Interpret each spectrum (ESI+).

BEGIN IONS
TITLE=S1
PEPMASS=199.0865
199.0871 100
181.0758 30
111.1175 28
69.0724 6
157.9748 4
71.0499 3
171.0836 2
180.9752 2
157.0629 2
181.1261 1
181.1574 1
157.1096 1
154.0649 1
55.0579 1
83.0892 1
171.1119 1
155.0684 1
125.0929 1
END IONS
Precursor loses H2O to 181.0758. Small ions: 71.0499 C4H7O+. Observed at 11.8 min.

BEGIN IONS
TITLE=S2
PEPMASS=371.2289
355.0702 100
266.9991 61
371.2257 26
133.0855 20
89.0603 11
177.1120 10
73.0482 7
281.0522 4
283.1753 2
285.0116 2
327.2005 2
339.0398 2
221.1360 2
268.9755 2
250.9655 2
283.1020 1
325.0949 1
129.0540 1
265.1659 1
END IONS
Reads as siloxane background ion. (p = 0.95). Observed at 11.8 min.

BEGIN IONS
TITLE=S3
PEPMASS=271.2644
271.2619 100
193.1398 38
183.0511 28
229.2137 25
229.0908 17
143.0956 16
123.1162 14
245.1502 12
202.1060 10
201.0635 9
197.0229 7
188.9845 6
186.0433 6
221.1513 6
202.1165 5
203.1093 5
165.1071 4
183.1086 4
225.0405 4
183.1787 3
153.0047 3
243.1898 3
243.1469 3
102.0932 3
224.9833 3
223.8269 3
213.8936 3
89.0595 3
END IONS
Best ion formula, uncertain: C17H35O2+. Observed at 11.7 min.

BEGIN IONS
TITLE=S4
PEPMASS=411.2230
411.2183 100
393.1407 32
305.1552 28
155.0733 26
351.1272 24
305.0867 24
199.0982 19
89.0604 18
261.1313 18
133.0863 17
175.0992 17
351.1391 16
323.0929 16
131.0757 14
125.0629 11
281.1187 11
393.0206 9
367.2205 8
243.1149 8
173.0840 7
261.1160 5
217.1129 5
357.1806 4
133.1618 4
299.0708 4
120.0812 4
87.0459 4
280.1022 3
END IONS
Small ions: 120.0812 C8H10N+, 89.0604 C4H9O2+. Observed at 11.8 min.

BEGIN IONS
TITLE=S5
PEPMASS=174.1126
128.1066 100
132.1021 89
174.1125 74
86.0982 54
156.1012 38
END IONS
Tentatively N-acetyl-l-leucine, CC(=O)NC(CC(C)C)C(=O)O or a related isomer (C8H15NO3, [M+H]+). Class: Carboxylic acids and derivatives. (p = 0.52). Observed at 11.7 min.
Peak assignments: 174.1125 C8H16NO3+ precursor; 156.1012 C8H14NO2+ loss of H2O; 132.1021 C6H14NO2+ loss of C2H2O; 128.1066 C7H14NO+ loss of CH2O2
Structure candidates for C8H15NO3 [M+H]+, most likely first: N-acetyl-l-leucine, CC(=O)NC(CC(C)C)C(=O)O, p=0.52; N-Acetyl-allo-isoleucine, CCC(C)C(NC(C)=O)C(=O)O, p=0.09; N-acetyl-d-norleucine, CCCCC(NC(C)=O)C(=O)O, p=0.04; not listed, p=0.35

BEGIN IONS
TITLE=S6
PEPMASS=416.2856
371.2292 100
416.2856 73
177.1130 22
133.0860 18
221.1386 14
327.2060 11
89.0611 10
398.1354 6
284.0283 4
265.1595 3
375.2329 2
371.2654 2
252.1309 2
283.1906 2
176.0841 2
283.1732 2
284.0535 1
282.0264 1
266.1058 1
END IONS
Precursor loses C2H7N to 371.2292. Small ions: 89.0611 C4H9O2+. Observed at 11.8 min.

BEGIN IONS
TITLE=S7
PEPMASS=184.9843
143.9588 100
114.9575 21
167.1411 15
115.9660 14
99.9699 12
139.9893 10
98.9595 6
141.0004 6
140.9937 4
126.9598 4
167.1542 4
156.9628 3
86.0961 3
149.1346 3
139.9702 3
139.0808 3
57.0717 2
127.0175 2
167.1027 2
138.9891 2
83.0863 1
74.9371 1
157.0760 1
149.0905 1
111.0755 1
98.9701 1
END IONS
Reads as inorganic or metal-containing ion. (p = 0.80). Observed at 11.6 min.

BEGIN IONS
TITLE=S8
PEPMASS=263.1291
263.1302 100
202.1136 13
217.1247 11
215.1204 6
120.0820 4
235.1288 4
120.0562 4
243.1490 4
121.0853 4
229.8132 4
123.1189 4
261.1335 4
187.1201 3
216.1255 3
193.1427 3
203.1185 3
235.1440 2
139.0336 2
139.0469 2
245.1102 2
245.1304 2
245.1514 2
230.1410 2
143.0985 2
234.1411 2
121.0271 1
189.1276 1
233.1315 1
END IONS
Precursor loses CH2O2 to 217.1247, C2H2O3 to 189.1276. Small ions: 121.0853 C5H13O3+, 120.0820 C8H10N+. Observed at 11.8 min.

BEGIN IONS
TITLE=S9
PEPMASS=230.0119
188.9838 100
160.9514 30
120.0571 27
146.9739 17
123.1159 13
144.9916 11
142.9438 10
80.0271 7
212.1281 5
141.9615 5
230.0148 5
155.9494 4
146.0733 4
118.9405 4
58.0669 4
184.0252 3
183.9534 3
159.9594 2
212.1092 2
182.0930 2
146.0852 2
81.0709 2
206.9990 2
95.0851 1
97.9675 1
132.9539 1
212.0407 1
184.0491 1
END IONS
Reads as inorganic or metal-containing ion. (p = 0.80). Observed at 11.7 min.

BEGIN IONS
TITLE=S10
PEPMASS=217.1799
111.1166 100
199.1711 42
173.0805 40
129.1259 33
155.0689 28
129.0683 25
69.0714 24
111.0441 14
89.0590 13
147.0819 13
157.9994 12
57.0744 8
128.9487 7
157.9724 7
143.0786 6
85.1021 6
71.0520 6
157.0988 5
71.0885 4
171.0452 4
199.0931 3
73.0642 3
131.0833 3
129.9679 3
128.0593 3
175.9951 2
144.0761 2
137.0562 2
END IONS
C12H25O3+; most likely C12H24O3 as [M+H]+. No structure assigned. Observed at 11.6 min.

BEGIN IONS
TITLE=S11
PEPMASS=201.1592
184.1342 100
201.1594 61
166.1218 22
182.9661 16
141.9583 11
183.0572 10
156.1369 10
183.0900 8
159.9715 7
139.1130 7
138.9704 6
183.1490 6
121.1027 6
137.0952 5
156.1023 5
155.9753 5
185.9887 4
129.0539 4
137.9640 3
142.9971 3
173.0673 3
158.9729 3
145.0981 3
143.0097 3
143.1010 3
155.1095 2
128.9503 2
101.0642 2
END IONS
Best ion formula, uncertain: C10H21N2O2+. (p = 0.60). Observed at 11.8 min.
Peak assignments: 201.1594 C10H21N2O2+ precursor; 184.1342 C10H18NO2+ loss of NH3; 183.1490 C10H19N2O+ loss of H2O; 166.1218 C10H16NO+ loss of H2O + NH3; 156.1023 C8H14NO2+ loss of C2H7N; 139.1130 C9H15O+ loss of CH6N2O; 137.0952 C9H13O+ loss of CH8N2O

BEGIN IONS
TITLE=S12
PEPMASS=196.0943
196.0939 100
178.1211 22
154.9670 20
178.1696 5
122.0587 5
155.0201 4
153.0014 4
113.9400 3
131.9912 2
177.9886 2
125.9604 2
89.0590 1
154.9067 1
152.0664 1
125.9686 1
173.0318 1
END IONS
The ion is C8H15NNaO3+. This ion alone may not settle the call. Observed at 11.7 min.

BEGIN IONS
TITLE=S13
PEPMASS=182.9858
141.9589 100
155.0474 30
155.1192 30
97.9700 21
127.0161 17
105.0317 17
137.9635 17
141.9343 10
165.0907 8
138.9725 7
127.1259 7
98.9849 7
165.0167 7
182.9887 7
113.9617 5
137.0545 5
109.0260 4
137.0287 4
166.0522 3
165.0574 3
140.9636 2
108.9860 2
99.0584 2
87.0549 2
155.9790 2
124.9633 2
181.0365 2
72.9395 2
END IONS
Precursor loses CH3NO to 137.9635. Observed at 11.6 min.

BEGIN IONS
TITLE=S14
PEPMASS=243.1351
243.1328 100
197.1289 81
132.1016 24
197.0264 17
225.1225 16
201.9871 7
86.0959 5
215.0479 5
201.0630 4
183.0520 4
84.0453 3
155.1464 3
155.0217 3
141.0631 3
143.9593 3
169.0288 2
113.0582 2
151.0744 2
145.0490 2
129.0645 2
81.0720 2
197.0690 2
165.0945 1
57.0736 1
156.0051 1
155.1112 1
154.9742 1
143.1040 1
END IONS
Precursor loses CH2O2 to 197.1289. Candidate ion formulas, none certain: C11H19N2O4+ 0.90. The first would be C11H18N2O4 as [M+H]+. If C11H19N2O4+: fragments: 225.1225 C11H17N2O3+, 197.1289 C10H17N2O2+, 132.1016 C6H14NO2+, 86.0959 C5H12N+. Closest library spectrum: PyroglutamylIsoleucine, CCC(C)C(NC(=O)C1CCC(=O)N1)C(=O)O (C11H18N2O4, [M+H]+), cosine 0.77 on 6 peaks; too weak to name it. Observed at 11.6 min.

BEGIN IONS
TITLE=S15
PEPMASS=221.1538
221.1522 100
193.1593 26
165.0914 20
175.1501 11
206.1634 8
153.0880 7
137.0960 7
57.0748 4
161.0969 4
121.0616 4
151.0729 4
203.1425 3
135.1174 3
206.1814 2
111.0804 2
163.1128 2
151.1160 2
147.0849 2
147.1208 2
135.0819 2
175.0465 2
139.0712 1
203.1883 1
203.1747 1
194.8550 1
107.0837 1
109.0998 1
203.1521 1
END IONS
Precursor loses H2O to 203.1425, CO to 193.1593, C4H8 to 165.0914. Small ions: 163.1128 C11H15O+, 135.1174 C10H15+, 135.0819 C9H11O+. Observed at 11.6 min.

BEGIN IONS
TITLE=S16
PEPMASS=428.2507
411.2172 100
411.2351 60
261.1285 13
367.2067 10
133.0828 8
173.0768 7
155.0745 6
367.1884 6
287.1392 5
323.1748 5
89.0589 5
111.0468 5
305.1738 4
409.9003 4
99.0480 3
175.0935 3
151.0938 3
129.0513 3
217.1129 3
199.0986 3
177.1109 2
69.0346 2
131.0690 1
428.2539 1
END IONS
Best ion formula, uncertain: C18H38NO10+. This ion alone may not settle the call. Some main peaks are unassigned, so the spectrum may be mixed. Observed at 11.8 min.

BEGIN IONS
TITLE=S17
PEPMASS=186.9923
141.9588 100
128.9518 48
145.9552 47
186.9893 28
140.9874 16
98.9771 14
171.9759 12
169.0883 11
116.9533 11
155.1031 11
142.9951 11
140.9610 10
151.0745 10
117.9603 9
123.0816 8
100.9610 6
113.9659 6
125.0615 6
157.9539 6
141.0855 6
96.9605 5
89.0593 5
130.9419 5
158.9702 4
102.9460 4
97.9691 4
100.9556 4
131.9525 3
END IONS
Reads as inorganic or metal-containing ion. (p = 0.80). Observed at 11.7 min.

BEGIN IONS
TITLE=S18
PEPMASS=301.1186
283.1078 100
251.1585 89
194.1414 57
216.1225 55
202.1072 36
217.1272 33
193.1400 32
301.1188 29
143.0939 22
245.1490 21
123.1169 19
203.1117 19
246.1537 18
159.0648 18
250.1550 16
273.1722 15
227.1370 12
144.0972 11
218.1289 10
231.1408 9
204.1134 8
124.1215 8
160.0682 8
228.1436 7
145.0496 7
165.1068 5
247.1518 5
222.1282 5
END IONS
The ion is C16H17N2O4+. This scan alone may not settle the call. Observed at 11.8 min.

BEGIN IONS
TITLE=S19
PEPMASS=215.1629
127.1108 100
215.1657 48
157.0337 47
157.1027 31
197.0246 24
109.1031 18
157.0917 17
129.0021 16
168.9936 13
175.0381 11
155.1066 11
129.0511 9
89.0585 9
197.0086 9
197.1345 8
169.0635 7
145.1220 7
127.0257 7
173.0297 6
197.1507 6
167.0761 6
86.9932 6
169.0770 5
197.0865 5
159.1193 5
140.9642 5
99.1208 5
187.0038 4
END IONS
The ion is C12H23O3+. This scan alone may not settle the call. Observed at 11.6 min.

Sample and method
Source: Aspergillus sydowii
Acquired on: TripleTOF 5600
Run details: strain: EXF-12860; time: 4 days; material: culture supernatant; treatment: 5.13 M NaCl; method: TripleTOF 5600+ positive, Phenyl-Hexyl nanoLC
Dataset: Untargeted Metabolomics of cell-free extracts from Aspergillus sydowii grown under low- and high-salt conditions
Tags: untargeted metabolomics, exometabolome, aspergillus
Accession: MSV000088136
